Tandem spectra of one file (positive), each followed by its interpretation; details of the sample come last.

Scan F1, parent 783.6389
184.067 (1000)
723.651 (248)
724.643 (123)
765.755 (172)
Tentative composition C45H88N2O6P+. A better scan would help confirm this. Observed at 20.7 min.

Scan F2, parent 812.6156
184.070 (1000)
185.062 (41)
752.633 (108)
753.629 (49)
Tentative composition C46H87NO8P+. Observed at 21.0 min.

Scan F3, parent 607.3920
439.204 (237) (C26H32O4P+)
495.267 (1000) (C30H40O4P+)
551.330 (263) (C34H48O4P+ (C4H8 lost))
C38H56O4P+; most likely C38H55O4P as [M+H]+. No structure assigned. Likely class: Organic phosphoric acids and derivatives. Observed at 21.1 min.
Candidates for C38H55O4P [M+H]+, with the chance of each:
  CC(C)(C)c1ccc(OP(=O)(Oc2ccc(C(C)(C)C)cc2C(C)(C)C)Oc2ccc(C(C)(C)C)cc2C(C)(C)C)cc1 (in silico), p=0.16
  (2-tert-butylphenyl) bis(2,4-ditert-butylphenyl) phosphate, CC(C)(C)c1ccc(OP(=O)(Oc2ccccc2C(C)(C)C)Oc2ccc(C(C)(C)C)cc2C(C)(C)C)c(C(C)(C)C)c1, p=0.04
  none of these, p=0.80

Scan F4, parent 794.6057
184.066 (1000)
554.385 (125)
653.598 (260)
Tentative composition C46H85NO7P+. A better scan would help confirm this. Observed at 21.0 min.

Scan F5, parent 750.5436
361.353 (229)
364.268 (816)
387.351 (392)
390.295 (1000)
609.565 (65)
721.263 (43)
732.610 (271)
The ion is C43H77NO7P+. A better scan would help confirm this. Observed at 20.3 min.

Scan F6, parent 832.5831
146.982 (466) (C2H5NaO4P+)
341.306 (66) (C21H41O3+)
489.237 (43)
627.536 (162)
649.519 (1000)
773.511 (147) (C43H75NaO8P+ (C3H9N lost))
A weak lead: PC 38:4, C46H84NO8P, [M+Na]+. Observed at 20.6 min.

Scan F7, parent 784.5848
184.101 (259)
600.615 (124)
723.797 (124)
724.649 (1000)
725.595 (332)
The ion is C44H83NO8P+. A better scan would help confirm this. Some main peaks are unassigned, so the spectrum may be mixed. Observed at 20.3 min.

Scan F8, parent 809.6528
184.113 (371) (C13H14N+)
625.657 (131)
626.646 (79) (C40H84NO3+)
749.669 (1000)
750.640 (536) (C45H87N2O4P+•)
791.774 (83)
Likely the lipid SM 42:4;O2 (C47H89N2O6P, [M+H]+). A better scan would help confirm this. Observed at 21.1 min.

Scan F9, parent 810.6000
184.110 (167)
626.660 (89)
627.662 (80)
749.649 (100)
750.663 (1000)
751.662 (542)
Tentative composition C46H85NO8P+. Some main peaks are unassigned, so the spectrum may be mixed. Observed at 20.9 min.

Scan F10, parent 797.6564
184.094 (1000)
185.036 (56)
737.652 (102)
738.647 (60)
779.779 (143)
Tentative composition C46H90N2O6P+. A better scan would help confirm this. Observed at 21.5 min.

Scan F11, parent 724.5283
364.302 (1000) (C26H38N+)
706.633 (156)
Likely the lipid PE 36:3 (C41H76NO8P, [M+H-H2O]+). A better scan would help confirm this. Observed at 20.1 min.

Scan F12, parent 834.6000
146.982 (399) (C2H5NaO4P+)
629.552 (233) (C41H73O4+)
651.534 (1000)
775.527 (567) (C43H77NaO8P+ (C3H9N lost))
834.601 (336) (precursor)
Tentative composition C46H86NNaO8P+. Observed at 21.3 min.

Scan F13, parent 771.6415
184.097 (1000) (C9H14NO3+)
711.629 (209)
712.607 (51)
753.730 (134)
A weak lead: SM 39:2;O2, C44H87N2O6P, [M+H]+. A better scan would help confirm this. Observed at 21.5 min.

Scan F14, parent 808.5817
146.982 (928) (C2H5NaO4P+)
184.074 (93)
465.238 (61) (C23H39NaO6P+)
603.536 (447)
625.518 (1000)
749.511 (253) (C41H75NaO8P+ (C3H9N lost))
808.585 (108) (precursor)
C44H84NNaO8P+; most likely C44H84NO8P as [M+Na]+. No structure assigned. Likely class: Glycerophospholipids. Observed at 21.0 min.

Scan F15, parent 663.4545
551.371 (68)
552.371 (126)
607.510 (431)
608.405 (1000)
The ion is C42H64O4P+. A better scan would help confirm this. Observed at 21.1 min.

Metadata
Source: Homo sapiens
Instrument: LTQ Velos ETD
Sample: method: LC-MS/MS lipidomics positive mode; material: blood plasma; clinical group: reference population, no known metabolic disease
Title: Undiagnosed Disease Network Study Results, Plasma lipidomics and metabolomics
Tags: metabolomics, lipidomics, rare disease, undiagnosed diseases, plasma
